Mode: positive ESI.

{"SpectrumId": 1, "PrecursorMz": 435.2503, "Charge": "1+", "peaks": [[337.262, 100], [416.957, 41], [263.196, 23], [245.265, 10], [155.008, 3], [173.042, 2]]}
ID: Ion formula probably C21H40O7P+. This scan alone may not settle the call. Much of the strong signal is not assigned to this ion. It comes off at 2039 s. Energy setting: 35.

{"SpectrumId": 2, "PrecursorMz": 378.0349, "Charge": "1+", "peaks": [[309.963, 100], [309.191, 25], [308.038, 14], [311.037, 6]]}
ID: Likely inorganic or metal-containing ion. This scan alone may not settle the call. It comes off at 2042 s. Energy setting: 35.

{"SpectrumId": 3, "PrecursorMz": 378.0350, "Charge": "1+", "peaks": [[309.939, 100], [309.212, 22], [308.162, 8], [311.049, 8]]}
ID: Likely inorganic or metal-containing ion. This scan alone may not settle the call. It comes off at 2046 s. Energy setting: 35.

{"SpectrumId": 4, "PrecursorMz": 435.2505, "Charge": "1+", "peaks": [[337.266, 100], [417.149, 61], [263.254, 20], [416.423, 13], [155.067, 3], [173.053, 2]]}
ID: Ion formula probably C21H40O7P+. This scan alone may not settle the call. Much of the strong signal is not assigned to this ion. It comes off at 2048 s. Energy setting: 35.

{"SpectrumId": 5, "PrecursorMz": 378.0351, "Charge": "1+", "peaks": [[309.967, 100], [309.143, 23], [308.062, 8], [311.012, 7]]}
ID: Likely inorganic or metal-containing ion. This scan alone may not settle the call. It comes off at 2044 s. Energy setting: 35.

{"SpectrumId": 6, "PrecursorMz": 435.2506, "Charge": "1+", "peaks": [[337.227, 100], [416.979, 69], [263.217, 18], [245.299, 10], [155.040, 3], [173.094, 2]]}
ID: Tentatively the lipid LPA 18:2 (C21H39O7P, [M+H]+). This scan alone may not settle the call. It comes off at 2041 s. Energy setting: 35.

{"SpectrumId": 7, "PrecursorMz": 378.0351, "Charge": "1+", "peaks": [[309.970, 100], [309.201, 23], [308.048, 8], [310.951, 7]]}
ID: Likely inorganic or metal-containing ion. This scan alone may not settle the call. It comes off at 2050 s. Energy setting: 35.

{"SpectrumId": 8, "PrecursorMz": 435.2506, "Charge": "1+", "peaks": [[337.248, 100, "C17H38O4P+ loss of C4H2O3"], [417.027, 56], [263.245, 18], [416.363, 10], [245.286, 10], [173.131, 2]]}
ID: Probably LPA 18:2, C21H39O7P, as [M+H]+. This scan alone may not settle the call. It comes off at 2050 s. Energy setting: 35.

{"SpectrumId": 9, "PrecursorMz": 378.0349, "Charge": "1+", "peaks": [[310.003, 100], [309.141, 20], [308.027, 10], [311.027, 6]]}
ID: Likely inorganic or metal-containing ion. This scan alone may not settle the call. It comes off at 2052 s. Energy setting: 35.

{"SpectrumId": 10, "PrecursorMz": 435.2506, "Charge": "1+", "peaks": [[337.250, 100, "C17H38O4P+ loss of C4H2O3"], [417.147, 56], [263.218, 19], [416.437, 14], [245.216, 10], [155.080, 3], [173.069, 3]]}
ID: Probably LPA 18:2, C21H39O7P, as [M+H]+. This scan alone may not settle the call. It comes off at 2044 s. Energy setting: 35.

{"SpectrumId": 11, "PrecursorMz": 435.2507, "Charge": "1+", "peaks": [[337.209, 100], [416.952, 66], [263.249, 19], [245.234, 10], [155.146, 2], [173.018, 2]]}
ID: Ion formula probably C21H40O7P+. This scan alone may not settle the call. Much of the strong signal is not assigned to this ion. It comes off at 2046 s. Energy setting: 35.

{"SpectrumId": 12, "PrecursorMz": 435.2505, "Charge": "1+", "peaks": [[337.271, 100, "C21H37O3+ loss of H3PO4"], [416.939, 69], [263.270, 19], [245.267, 10], [173.111, 3], [155.060, 3]]}
ID: Tentatively the lipid LPA 18:2 (C21H39O7P, [M+H]+). This scan alone may not settle the call. It comes off at 2043 s. Energy setting: 35.

{"SpectrumId": 13, "PrecursorMz": 435.2509, "Charge": "1+", "peaks": [[337.252, 100, "C17H38O4P+ loss of C4H2O3"], [417.055, 41], [263.296, 20], [155.050, 3]]}
ID: Tentatively the lipid LPA 18:2 (C21H39O7P, [M+H]+). This scan alone may not settle the call. It comes off at 2037 s. Energy setting: 35.

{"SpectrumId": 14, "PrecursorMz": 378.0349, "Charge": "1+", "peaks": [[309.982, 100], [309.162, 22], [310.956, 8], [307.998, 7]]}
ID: Likely inorganic or metal-containing ion. It comes off at 2038 s. Energy setting: 35.

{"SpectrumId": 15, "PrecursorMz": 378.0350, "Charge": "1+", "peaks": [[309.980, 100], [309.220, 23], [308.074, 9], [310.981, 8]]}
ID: Likely inorganic or metal-containing ion. This scan alone may not settle the call. It comes off at 2040 s. Energy setting: 35.

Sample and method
Listed for the study as a whole: Jatropha curcas, blank sample
Acquired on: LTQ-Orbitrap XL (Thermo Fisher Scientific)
Run details: organism: Jatropha curcas; dev stage: stage 4; isolate: KDRI2022_SE15_JC0004; tissue: fruit
Data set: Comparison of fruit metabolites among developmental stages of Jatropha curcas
